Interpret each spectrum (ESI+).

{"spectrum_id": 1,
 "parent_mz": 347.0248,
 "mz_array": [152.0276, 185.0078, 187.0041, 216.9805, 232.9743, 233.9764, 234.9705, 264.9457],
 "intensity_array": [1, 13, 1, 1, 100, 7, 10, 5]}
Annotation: Reads as inorganic or metal-containing ion. Observed at 294 s.

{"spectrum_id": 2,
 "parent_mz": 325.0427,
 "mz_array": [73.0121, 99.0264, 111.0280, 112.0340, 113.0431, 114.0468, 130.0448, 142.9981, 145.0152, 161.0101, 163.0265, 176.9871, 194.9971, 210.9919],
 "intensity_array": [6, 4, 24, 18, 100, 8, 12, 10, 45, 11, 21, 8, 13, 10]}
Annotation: Candidate ion formulas, none certain: C12H13N4O3S2+ (97% of fragment height). Fragments with one fitting formula: 145.0152 C5H5O5+, 142.9981 C5H3O5+. Observed at 294 s.

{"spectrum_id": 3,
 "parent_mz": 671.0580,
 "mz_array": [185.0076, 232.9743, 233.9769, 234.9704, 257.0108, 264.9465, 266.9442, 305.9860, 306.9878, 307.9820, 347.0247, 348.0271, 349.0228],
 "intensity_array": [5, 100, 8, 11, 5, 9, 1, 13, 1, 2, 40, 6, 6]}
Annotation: Reads as inorganic or metal-containing ion. This scan alone may not settle the call. Observed at 294 s.

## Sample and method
Source given for the study: food metagenome
Acquired on: maXis
Study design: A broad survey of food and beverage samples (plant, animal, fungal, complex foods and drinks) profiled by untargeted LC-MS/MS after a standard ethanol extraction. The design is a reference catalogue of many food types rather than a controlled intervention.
Material: Garlic_raw
Method: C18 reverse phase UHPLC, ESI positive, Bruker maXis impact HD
Food category: food_source_plant
Extract: ethanol-water (19:1)
Setting: solid material, frozen
Study: GFOP - Food - Beverage - Data set 1
